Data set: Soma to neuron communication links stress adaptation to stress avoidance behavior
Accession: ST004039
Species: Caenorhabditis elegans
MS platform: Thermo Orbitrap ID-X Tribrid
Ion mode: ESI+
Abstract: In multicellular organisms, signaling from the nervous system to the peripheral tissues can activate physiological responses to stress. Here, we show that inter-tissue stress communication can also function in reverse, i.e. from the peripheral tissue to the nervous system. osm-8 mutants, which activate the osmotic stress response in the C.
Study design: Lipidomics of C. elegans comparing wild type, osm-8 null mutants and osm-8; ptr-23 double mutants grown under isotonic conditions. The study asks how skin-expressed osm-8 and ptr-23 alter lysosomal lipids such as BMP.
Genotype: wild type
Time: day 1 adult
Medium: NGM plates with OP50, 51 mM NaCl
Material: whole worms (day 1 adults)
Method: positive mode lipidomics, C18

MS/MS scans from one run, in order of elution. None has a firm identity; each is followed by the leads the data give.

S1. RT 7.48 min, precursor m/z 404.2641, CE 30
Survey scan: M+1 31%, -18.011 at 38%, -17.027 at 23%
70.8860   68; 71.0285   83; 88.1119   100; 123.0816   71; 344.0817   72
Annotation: Best ion formula, uncertain: C20H38NO7+. Another ion of the same compound would help confirm this. Much of the strong signal is not assigned to this ion.

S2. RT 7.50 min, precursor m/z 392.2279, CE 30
57.0696   8 "C4H9+"; 58.9848   5; 71.0854   11 "C5H11+"; 95.0420   5; 97.0649   7 "C6H9O+"; 99.0439   6 "C5H7O2+"; 149.0232   100 "C8H5O3+"; 150.0268   34; 167.0329   7 "C8H7O4+"
Annotation: Best ion formula, uncertain: C18H34NO8+. The call may need more than this one scan. The spectrum may be mixed.

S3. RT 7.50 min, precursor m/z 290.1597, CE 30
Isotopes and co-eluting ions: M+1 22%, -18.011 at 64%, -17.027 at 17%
55.9725   38; 64.9878   30 "HO4+"; 169.0863   100 "C9H13O3+"; 227.1275   44 "C12H19O4+ (CH5NO2 lost)"
Annotation: Composition C13H24NO6+; not identified further. A better scan would help confirm this.

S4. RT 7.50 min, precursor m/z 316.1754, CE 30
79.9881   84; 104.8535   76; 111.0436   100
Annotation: Best ion formula, uncertain: C15H26NO6+. A better scan would help confirm this. The spectrum may be mixed.

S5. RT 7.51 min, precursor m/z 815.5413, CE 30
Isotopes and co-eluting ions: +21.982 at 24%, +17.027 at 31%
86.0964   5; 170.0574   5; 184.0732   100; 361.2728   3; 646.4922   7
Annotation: Probably PE 42:9, C47H76NO8P, as [M+H]+. What was isolated is the M+1 isotope of that ion.

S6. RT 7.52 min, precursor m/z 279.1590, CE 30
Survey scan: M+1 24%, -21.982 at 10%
57.0698   4; 149.0230   100 "C8H5O3+"; 162.0954   4
Annotation: C16H23O4+; most likely C16H22O4 as [M+H]+. No structure assigned. Class: Benzene and substituted derivatives.
Chance of each structure for C16H22O4 [M+H]+: Dibutyl phthalate, CCCCOC(=O)c1ccccc1C(=O)OCCCC, p=32% | Diisobutyl phthalate, CC(C)COC(=O)c1ccccc1C(=O)OCC(C)C, p=8% | Octyl hydrogen phthalate, CCCCCCCCOC(=O)c1ccccc1C(=O)O, p=6% | not listed, p=54%

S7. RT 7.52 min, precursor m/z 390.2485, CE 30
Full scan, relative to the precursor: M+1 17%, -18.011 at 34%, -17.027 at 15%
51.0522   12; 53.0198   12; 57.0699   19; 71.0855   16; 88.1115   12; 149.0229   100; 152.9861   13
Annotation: By mass alone: 88.1115 C5H14N+, 71.0855 C5H11+, 57.0699 C4H9+.

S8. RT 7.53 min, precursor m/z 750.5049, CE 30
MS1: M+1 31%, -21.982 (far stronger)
117.9886   36; 124.0828   35; 146.9822   100 "C2H5NaO4P+"; 169.9656   40; 184.0735   89; 567.4423   63; 691.4366   54
Annotation: C40H74NNaO8P+; most likely C40H74NO8P as [M+Na]+. No structure assigned.
